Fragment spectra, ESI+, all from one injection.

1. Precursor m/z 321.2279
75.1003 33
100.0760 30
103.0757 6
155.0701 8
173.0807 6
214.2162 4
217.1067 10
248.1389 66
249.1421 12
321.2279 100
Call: [M+H]+ of C17H28N4O2; a weak lead is CCN(CC)C(=O)Nc1ccc(C)c(NC(=O)N(CC)CC)c1 or something close to it. Confidence 0.51. tR 233 s.
Ranked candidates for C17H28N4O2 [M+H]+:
CCN(CC)C(=O)Nc1ccc(C)c(NC(=O)N(CC)CC)c1: 0.31
CCN(CC)C(=O)Nc1cccc(NC(=O)N(CC)CC)c1C: 0.04
none of these: 0.65
Peak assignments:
321.2279 = C17H29N4O2+ precursor
248.1389 = C13H18N3O2+
103.0757 = C5H11O2+
100.0760 = C5H10NO+

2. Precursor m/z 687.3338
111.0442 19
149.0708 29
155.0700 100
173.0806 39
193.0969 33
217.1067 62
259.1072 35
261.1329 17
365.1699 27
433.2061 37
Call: Ion formula probably C32H51N2O14+. Confidence 0.85. tR 233 s.
Peak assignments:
365.1699 = C18H25N2O6+
261.1329 = C12H21O6+
259.1072 = C14H15N2O3+
217.1067 = C10H17O5+
193.0969 = C10H13N2O2+
173.0806 = C8H13O4+
149.0708 = C8H9N2O+
111.0442 = C6H7O2+

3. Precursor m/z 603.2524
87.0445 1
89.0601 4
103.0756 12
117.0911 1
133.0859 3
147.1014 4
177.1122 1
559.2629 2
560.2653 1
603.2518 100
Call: Neutral losses: CO2 to 559.2629. Small ions: 89.0601 C4H9O2+, 87.0445 C4H7O2+. Tentative formulas, best first: C24H43O17+ (score 0.22, explains 89%); C28H40N2NaO11+ (score 0.20, explains 89%). tR 234 s.

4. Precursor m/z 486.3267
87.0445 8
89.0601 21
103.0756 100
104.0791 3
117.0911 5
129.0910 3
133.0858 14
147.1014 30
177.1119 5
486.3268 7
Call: Tentatively C=CCOCCOCCOCCOCCOCCOCCOCCOCCOCCOC (C22H44O10, [M+NH4]+). Likely class: Organooxygen compounds. Confidence 0.60. tR 234 s.
Ranked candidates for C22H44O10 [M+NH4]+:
C=CCOCCOCCOCCOCCOCCOCCOCCOCCOCCOC: 0.60
none of these: 0.40
Peak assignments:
486.3268 = C22H48NO10+ precursor
177.1119 = C8H17O4+
147.1014 = C7H15O3+
117.0911 = C6H13O2+
103.0756 = C5H11O2+
89.0601 = C4H9O2+
87.0445 = C4H7O2+

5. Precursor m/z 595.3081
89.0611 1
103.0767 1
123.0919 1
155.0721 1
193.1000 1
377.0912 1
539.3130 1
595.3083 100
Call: Likely formula C26H52O12 ([M+K]+, ion C26H52KO12+). Likely class: Organooxygen compounds. Another ion of the same compound would help confirm this. Confidence 0.91. tR 234 s.
Peak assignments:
595.3083 = C26H52KO12+ precursor
193.1000 = C10H18KO+
103.0767 = C5H11O2+
89.0611 = C4H9O2+

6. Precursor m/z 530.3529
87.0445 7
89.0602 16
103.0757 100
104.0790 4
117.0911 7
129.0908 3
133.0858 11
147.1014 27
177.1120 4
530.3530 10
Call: Tentatively C=CCOCCOCCOCCOCCOCCOCCOCCOCCOCCOCCOC (C24H48O11, [M+NH4]+). Likely class: Organooxygen compounds. Confidence 0.55. tR 237 s.
Ranked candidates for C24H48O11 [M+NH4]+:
C=CCOCCOCCOCCOCCOCCOCCOCCOCCOCCOCCOC: 0.55
C=COCCCOCCOCCOCCOCCOCCOCCOCCOCCOCCOC: 0.03
none of these: 0.42
Peak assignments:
530.3530 = C24H52NO11+ precursor
147.1014 = C7H15O3+
117.0911 = C6H13O2+
103.0757 = C5H11O2+
89.0602 = C4H9O2+
87.0445 = C4H7O2+

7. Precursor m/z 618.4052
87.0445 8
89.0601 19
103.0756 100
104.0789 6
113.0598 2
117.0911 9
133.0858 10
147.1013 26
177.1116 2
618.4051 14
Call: Tentatively C=CCOCCOCCOCCOCCOCCOCCOCCOCCOCCOCCOCCOCCOC (C28H56O13, [M+NH4]+). Likely class: Organooxygen compounds. Confidence 0.57. tR 238 s.
Ranked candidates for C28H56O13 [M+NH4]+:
C=CCOCCOCCOCCOCCOCCOCCOCCOCCOCCOCCOCCOCCOC: 0.57
COCCOCCOCCOCCOCCOCCOCCOCCOCCOCCOCCOC1CCCCO1: 0.05
C=COCCCOCCOCCOCCOCCOCCOCCOCCOCCOCCOCCOCCOC: 0.03
none of these: 0.35
Peak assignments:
618.4051 = C28H60NO13+ precursor
147.1013 = C7H15O3+
117.0911 = C6H13O2+
103.0756 = C5H11O2+
89.0601 = C4H9O2+
87.0445 = C4H7O2+

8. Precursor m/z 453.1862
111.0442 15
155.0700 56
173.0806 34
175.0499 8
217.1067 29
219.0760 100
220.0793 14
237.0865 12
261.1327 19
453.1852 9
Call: Tentative formulas, best first: C25H29N2O4S+ (score 0.11, explains 100%). tR 238 s.

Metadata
Species: Homo sapiens
Instrument: Q Exactive
Preparation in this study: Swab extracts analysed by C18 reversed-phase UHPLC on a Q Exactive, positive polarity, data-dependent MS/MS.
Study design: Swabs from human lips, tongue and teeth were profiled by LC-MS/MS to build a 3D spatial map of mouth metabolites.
Method: C18 RP-UHPLC, Q Exactive, positive mode
Material: mouth swab
Title: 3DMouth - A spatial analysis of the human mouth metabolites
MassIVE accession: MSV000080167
